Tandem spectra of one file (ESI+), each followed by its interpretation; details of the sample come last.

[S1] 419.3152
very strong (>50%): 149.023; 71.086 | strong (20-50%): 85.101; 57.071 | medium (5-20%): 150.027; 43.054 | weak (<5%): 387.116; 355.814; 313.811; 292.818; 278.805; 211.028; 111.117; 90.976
Tentative composition C26H43O4+. The call may need more than this one scan. Estimated probability 0.68.
Annotated peaks: 149.023 C8H5O3+; 85.101 C6H13+; 71.086 C5H11+; 57.071 C4H9+; 43.054 C3H7+

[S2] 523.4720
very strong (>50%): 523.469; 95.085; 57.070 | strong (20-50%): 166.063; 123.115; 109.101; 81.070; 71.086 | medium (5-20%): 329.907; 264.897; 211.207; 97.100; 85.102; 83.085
Likely formula C33H64O5 ([M+H-H2O]+, ion C33H63O4+). Class: Glycerolipids. Estimated probability 0.89.
Annotated peaks: 523.469 C33H63O4+ (precursor); 109.101 C8H13+; 97.100 C7H13+; 95.085 C7H11+; 85.102 C6H13+; 83.085 C6H11+; 81.070 C6H9+; 71.086 C5H11+; 57.070 C4H9+

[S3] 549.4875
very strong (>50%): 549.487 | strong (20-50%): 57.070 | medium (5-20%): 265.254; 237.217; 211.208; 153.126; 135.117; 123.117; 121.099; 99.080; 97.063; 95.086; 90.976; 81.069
Tentative composition C35H65O4+. Estimated probability 0.83.
Annotated peaks: 549.487 C35H65O4+ (precursor); 153.126 C10H17O+; 135.117 C10H15+; 123.117 C9H15+; 99.080 C6H11O+; 95.086 C7H11+; 81.069 C6H9+; 57.070 C4H9+

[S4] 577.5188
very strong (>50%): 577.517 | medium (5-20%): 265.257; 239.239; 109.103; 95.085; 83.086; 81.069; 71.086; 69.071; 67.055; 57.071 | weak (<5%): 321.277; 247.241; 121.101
The ion is C37H69O4+. This scan alone may not settle the call.

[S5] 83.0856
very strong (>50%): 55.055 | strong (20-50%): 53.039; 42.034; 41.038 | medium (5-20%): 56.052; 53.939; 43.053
The ion is C6H11+. This scan alone may not settle the call.

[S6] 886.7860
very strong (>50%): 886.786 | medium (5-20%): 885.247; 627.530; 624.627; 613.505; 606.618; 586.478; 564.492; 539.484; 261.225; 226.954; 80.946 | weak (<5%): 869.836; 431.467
Tentative composition C56H104NO6+.

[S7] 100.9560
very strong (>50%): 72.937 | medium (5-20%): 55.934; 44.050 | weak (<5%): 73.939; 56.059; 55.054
Likely inorganic or metal-containing ion. Estimated probability 0.80.

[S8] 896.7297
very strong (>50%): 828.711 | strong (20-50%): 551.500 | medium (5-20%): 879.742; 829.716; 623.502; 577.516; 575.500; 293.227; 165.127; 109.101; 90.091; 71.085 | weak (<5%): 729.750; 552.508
Fragments with one fitting formula: 165.127 C11H17O+, 109.101 C8H13+, 90.091 C4H12NO+, 71.085 C5H11+.

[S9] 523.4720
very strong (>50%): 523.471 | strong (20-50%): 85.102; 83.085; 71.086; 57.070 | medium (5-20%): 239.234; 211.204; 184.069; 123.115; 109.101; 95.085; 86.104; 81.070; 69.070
Likely formula C33H64O5 ([M+H-H2O]+, ion C33H63O4+). Class: Glycerolipids. Estimated probability 0.90.
Annotated peaks: 523.471 C33H63O4+ (precursor); 211.204 C14H27O+; 109.101 C8H13+; 95.085 C7H11+; 85.102 C6H13+; 83.085 C6H11+; 81.070 C6H9+; 71.086 C5H11+; 69.070 C5H9+; 57.070 C4H9+

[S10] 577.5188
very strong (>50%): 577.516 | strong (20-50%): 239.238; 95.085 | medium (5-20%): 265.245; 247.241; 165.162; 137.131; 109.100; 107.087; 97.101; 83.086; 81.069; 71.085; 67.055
The ion is C37H69O4+.

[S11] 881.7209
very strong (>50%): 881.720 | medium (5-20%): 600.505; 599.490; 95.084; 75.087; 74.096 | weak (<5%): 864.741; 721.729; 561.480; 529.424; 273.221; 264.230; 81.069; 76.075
Fragments with one fitting formula: 76.075 C3H10NO+, 74.096 C4H12N+.

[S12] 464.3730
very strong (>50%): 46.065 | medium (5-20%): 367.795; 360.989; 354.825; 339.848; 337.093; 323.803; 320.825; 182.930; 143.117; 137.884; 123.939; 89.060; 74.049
Tentative composition C28H50NO4+. Estimated probability 0.86.
Annotated peaks: 46.065 C2H8N+

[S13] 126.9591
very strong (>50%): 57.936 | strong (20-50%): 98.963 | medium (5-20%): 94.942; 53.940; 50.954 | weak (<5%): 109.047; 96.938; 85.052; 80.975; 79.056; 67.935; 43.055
Likely inorganic or metal-containing ion. Estimated probability 0.80.

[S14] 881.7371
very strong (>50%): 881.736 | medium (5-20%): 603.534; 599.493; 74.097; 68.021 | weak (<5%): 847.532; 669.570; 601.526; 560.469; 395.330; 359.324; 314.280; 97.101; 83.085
Fragments with one fitting formula: 97.101 C7H13+, 83.085 C6H11+.

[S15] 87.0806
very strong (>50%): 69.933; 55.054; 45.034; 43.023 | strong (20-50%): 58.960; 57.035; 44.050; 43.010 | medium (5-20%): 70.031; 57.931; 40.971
Tentative composition C5H11O+. The call may need more than this one scan.

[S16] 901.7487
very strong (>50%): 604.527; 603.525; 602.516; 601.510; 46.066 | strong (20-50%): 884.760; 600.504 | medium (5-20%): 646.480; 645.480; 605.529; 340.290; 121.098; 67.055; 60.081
Fragments with one fitting formula: 46.066 C2H8N+.

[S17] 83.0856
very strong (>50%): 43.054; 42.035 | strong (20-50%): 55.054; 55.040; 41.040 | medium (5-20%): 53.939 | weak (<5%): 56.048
The ion is C6H11+.

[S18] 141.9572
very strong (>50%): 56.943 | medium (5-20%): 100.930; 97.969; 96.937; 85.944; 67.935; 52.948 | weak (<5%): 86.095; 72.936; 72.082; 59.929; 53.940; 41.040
Likely inorganic or metal-containing ion. Estimated probability 0.80.

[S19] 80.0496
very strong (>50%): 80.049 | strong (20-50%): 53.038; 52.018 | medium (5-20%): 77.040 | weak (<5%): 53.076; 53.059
Likely formula C5H5N ([M+H]+, ion C5H6N+). Estimated probability 0.71.
Candidates for C5H5N [M+H]+, with the chance of each: Pyridine, c1ccncc1 (0.36); other (0.64)
Annotated peaks: 80.049 C5H6N+ (precursor); 53.038 C4H5+; 52.018 C3H2N+

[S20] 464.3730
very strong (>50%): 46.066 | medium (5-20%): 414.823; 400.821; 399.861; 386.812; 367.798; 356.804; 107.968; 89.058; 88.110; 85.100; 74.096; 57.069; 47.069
Tentative composition C28H50NO4+. Estimated probability 0.89.
Annotated peaks: 85.100 C6H13+; 57.069 C4H9+

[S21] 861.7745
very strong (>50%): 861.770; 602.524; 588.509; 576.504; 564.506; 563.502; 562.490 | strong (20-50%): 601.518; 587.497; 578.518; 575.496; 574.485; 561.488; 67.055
No confident match or formula.

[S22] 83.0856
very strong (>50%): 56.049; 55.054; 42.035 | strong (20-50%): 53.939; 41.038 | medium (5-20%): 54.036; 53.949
The ion is C6H11+.

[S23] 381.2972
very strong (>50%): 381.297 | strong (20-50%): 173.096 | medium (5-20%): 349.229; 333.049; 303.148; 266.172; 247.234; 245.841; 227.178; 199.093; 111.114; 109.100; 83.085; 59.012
Fragments with one fitting formula: 83.085 C6H11+, 59.012 C2H3O2+.

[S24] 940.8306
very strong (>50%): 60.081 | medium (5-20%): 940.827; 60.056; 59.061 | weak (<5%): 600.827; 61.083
Tentative composition C60H110NO6+. Estimated probability 0.61.

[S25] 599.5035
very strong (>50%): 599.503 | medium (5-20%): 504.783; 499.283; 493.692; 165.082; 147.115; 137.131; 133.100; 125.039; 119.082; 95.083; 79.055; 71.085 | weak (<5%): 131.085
Tentative composition C39H67O4+.

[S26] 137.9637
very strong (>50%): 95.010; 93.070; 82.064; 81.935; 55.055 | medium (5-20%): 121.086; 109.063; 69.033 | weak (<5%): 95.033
No confident match or formula.

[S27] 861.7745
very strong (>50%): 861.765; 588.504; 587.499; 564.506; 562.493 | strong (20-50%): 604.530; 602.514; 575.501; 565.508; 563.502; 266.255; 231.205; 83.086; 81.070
Fragments with one fitting formula: 81.070 C6H9+.

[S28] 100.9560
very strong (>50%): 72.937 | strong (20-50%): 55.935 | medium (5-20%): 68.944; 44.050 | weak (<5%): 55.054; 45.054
Likely inorganic or metal-containing ion. Estimated probability 0.80.

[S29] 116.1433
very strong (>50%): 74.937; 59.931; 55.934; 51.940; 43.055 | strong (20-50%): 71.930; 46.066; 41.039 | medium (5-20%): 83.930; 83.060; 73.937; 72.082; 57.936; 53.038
Likely formula C7H17N ([M+H]+, ion C7H18N+). Some main peaks are unassigned, so the spectrum may be mixed.

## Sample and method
Species: Homo sapiens
Acquired on: 6545 Q-TOF LC/MS
Data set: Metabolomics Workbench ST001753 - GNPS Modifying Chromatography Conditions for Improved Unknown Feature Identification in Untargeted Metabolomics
Keywords: GNPS
